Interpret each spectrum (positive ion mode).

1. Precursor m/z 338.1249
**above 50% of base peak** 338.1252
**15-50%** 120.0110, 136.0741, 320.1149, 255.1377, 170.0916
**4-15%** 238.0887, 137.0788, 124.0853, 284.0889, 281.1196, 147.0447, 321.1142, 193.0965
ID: Precursor loses H2O to 320.1149. Eluted at 2.0 min.

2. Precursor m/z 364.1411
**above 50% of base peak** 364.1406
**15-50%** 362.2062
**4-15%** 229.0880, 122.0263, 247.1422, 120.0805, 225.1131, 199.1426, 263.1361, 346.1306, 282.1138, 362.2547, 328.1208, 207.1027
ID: Ion C15H26NO7S+, likely [M+H]+ of C15H25NO7S; structure open. A better scan would help confirm this. Confidence 0.86. Eluted at 2.8 min.

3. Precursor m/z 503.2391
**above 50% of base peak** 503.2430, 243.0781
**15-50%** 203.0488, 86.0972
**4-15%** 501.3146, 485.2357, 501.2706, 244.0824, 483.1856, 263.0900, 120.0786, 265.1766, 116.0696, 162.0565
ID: By mass alone: 116.0696 C5H10NO2+, 86.0972 C5H12N+. Possible markers: 86.0972 (leucine or isoleucine immonium). Eluted at 2.8 min.

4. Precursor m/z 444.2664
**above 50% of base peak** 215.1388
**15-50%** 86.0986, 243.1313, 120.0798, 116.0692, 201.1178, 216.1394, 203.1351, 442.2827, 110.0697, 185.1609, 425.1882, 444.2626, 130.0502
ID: By mass alone: 116.0692 C5H10NO2+. Eluted at 2.6 min.

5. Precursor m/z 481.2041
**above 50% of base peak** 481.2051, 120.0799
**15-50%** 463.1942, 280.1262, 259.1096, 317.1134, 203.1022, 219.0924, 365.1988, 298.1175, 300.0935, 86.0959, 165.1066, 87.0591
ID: Precursor loses H2O to 463.1942. By mass alone: 86.0959 C5H12N+. Eluted at 1.9 min.

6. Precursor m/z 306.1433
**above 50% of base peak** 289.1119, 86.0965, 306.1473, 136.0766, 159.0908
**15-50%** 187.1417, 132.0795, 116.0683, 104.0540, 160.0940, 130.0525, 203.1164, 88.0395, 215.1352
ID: By mass alone: 116.0683 C5H10NO2+, 88.0395 C3H6NO2+, 86.0965 C5H12N+. Possible markers: 86.0965 (leucine or isoleucine immonium). Eluted at 1.8 min.

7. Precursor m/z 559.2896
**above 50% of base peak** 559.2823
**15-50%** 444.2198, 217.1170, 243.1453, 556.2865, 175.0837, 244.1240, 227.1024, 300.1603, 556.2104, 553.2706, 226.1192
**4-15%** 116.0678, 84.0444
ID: By mass alone: 84.0444 C4H6NO+. Possible markers: 84.0444 (glutamate or glutamine fragment). Eluted at 2.4 min.

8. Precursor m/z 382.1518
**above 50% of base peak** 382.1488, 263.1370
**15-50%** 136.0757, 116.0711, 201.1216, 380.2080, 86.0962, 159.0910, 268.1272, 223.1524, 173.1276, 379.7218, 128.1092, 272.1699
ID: By mass alone: 116.0711 C5H10NO2+, 86.0962 C5H12N+. Possible markers: 86.0962 (leucine or isoleucine immonium). Eluted at 2.3 min.

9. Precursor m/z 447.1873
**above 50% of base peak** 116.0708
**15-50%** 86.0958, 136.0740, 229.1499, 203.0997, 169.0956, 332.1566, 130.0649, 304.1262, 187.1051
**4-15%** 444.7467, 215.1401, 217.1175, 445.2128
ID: By mass alone: 130.0649 C9H8N+, 116.0708 C5H10NO2+, 86.0958 C5H12N+. Possible markers: 130.0649 (indole methylene), 86.0958 (leucine or isoleucine immonium). Eluted at 2.2 min.

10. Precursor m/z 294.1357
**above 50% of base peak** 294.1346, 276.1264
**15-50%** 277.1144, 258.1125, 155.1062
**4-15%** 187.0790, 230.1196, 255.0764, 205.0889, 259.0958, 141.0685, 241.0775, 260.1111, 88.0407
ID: Precursor loses H2O to 276.1264, H2O + NH3 to 259.0958, 2 H2O to 258.1125, CH2O2 + H2O to 230.1196. Eluted at 2.8 min.

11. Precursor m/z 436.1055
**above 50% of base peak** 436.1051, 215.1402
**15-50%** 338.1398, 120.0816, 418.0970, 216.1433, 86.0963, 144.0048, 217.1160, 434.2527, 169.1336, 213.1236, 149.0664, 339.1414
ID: Precursor loses H2O to 418.0970. By mass alone: 86.0963 C5H12N+. Possible markers: 86.0963 (leucine or isoleucine immonium). Eluted at 2.5 min.

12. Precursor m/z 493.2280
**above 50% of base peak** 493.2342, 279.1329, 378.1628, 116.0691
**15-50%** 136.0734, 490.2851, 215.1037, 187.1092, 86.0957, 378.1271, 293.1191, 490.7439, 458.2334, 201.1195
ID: By mass alone: 116.0691 C5H10NO2+, 86.0957 C5H12N+. Possible markers: 86.0957 (leucine or isoleucine immonium). Eluted at 2.4 min.

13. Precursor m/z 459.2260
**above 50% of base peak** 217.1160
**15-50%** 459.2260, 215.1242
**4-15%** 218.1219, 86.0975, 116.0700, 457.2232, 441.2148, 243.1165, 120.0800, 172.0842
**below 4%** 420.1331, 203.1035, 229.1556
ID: Ranked ion formulas (unconfirmed): C20H35N4O6S+ (score 0.11, explains 81%). Precursor loses H2O to 441.2148. By mass alone: 116.0700 C5H10NO2+, 86.0975 C5H12N+. Eluted at 2.8 min.

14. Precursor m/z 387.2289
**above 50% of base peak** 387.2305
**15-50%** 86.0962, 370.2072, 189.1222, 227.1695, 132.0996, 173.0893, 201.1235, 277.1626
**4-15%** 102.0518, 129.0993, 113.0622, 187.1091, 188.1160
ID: By mass alone: 86.0962 C5H12N+. Possible markers: 86.0962 (leucine or isoleucine immonium). Eluted at 2.0 min.

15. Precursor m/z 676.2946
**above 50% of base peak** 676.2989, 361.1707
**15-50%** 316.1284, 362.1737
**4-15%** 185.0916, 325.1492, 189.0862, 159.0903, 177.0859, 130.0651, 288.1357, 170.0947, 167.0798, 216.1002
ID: No annotation. Eluted at 2.3 min.

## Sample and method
Species: Mus musculus
Instrument: maXis
Preparation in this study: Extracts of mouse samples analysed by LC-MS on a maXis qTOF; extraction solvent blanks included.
Model: MUP-uPA
Genotype: wild type
Study: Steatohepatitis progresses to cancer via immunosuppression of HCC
